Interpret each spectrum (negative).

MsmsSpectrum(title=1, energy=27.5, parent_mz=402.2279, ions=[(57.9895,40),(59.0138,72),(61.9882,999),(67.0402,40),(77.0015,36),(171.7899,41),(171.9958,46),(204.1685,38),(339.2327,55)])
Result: Formula candidates: C23H32NO5- (56% of fragment height). Small ions: 59.0138 C2H3O2-.

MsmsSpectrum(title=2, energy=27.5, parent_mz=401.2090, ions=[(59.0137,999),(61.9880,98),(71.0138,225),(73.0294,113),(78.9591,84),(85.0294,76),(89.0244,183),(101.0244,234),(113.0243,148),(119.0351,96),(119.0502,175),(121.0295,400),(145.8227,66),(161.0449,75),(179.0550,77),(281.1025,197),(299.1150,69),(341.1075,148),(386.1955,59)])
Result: Formula candidates: C14H35N4O5P2- (85% of fragment height); C22H29N2O5- (68% of fragment height). Small ions: 101.0244 C4H5O3-, 71.0138 C3H3O2-, 59.0137 C2H3O2-.

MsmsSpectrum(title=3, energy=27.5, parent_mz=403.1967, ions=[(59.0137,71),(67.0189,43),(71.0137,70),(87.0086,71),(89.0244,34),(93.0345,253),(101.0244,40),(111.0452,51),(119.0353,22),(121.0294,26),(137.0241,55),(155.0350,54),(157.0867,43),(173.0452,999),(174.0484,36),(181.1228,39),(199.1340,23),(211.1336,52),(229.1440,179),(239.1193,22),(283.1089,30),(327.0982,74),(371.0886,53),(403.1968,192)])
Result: Small ions: 93.0345 C6H5O-, 87.0086 C3H3O3-, 59.0137 C2H3O2-. Possible markers: 93.0345 (phenolate).

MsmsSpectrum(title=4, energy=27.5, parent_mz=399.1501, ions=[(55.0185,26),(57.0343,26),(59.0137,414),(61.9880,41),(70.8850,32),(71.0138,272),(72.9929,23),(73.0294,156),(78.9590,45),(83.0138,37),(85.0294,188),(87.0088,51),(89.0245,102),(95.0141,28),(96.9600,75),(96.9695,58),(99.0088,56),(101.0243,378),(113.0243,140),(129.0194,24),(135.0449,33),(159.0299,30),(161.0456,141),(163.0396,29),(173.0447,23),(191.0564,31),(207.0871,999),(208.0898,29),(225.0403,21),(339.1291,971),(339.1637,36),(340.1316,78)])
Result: C15H27O12-; most likely C13H24O10 as [M+CH3COO]-. No structure assigned. Class: Organooxygen compounds.

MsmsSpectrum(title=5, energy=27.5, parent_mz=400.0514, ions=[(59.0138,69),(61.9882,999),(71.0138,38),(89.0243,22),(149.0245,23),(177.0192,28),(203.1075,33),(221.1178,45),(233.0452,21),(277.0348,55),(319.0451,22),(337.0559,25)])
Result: Ion formula probably C15H14NO12-.

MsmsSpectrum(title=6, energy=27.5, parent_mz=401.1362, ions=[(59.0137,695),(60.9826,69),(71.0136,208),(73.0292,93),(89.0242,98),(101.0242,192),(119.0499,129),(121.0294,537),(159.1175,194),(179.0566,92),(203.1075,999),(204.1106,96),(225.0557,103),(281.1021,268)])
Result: Small ions: 121.0294 C7H5O2-, 71.0136 C3H3O2-, 59.0137 C2H3O2-.

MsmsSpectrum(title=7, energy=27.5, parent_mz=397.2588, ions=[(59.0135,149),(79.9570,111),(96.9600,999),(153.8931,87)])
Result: Ion formula probably C22H37O6-.

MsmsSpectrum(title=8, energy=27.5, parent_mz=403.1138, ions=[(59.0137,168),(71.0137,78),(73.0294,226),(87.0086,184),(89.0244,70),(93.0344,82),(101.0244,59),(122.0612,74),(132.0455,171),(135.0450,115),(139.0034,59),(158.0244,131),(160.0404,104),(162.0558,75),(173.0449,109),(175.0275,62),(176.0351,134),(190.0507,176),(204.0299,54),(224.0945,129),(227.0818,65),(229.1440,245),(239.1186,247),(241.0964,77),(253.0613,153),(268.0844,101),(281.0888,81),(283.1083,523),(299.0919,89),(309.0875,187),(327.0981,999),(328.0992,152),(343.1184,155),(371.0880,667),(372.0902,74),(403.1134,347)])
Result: C19H19N2O8-; most likely C19H20N2O8 as [M-H]-. No structure assigned.

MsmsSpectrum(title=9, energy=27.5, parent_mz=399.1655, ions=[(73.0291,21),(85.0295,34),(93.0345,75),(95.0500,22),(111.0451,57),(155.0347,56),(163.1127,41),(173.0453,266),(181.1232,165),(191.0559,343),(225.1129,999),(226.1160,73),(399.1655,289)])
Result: Small ions: 111.0451 C6H7O2-, 93.0345 C6H5O-.

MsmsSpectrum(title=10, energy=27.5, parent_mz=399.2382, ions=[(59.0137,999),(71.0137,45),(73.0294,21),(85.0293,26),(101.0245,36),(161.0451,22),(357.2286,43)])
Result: Ion formula probably C21H35O7-.

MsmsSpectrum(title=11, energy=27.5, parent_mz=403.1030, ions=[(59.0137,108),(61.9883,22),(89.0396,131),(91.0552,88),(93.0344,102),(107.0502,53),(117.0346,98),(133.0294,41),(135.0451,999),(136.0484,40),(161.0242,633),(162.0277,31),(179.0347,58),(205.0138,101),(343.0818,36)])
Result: Ion formula probably C20H19O9-.

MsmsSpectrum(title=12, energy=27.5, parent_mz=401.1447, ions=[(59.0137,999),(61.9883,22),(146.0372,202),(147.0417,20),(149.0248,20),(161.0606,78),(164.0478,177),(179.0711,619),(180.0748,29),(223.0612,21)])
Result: Tentatively coniferin, COc1cc(C=CCO)ccc1OC1OC(CO)C(O)C(O)C1O or a related isomer (C16H22O8, [M+CH3COO]-). Class: Organooxygen compounds.
Possible structures for C16H22O8 [M+CH3COO]- (probability): coniferin, COc1cc(C=CCO)ccc1OC1OC(CO)C(O)C(O)C1O: 0.65; COc1ccc(C=CCO)cc1OC1OC(CO)C(O)C(O)C1O: 0.03; not listed: 0.32

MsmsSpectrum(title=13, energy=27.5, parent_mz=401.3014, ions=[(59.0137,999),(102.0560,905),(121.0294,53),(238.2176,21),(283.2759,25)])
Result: Tentatively Lauramidopropyl betaine, CCCCCCCCCCCC(=O)NCCC[N+](C)(C)CC(=O)[O-] or a related isomer (C19H38N2O3, [M+CH3COO]-).

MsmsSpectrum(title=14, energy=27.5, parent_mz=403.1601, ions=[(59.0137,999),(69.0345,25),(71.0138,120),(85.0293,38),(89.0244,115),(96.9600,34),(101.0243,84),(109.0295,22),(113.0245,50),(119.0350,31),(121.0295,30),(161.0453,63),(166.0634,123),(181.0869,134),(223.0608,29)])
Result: Tentatively Dihydroconiferin, COc1cc(CCCO)ccc1OC1OC(CO)C(O)C(O)C1O or a related isomer (C16H24O8, [M+CH3COO]-).
Possible structures for C16H24O8 [M+CH3COO]- (probability): Dihydroconiferin, COc1cc(CCCO)ccc1OC1OC(CO)C(O)C(O)C1O: 0.36; COc1ccc(C(O)C(C)OC2OC(CO)C(O)C(O)C2O)cc1: 0.03; not listed: 0.61

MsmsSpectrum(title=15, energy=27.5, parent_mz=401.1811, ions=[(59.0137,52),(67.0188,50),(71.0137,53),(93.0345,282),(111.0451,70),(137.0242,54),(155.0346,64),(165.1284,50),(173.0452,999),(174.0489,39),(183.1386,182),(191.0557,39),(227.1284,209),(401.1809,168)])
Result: Small ions: 111.0451 C6H7O2-, 93.0345 C6H5O-, 71.0137 C3H3O2-. Possible markers: 93.0345 (phenolate).

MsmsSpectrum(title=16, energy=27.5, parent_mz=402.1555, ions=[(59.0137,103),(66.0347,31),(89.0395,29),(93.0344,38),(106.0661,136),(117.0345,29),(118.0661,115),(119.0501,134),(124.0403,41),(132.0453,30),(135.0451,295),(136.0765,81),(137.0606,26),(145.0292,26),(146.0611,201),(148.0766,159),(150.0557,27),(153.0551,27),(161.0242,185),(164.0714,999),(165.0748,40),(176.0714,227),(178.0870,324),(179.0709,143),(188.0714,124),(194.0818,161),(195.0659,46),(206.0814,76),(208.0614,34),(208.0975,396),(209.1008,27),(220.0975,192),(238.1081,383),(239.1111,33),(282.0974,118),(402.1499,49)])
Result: C21H24NO7-; most likely C21H25NO7 as [M-H]-. No structure assigned.

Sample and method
Source given for the study: Osmanthus fragrans
Instrument: Q Exactive
Data set: Reference metabolome of Osmanthus fragrans, several tissues, redundant spectra removed
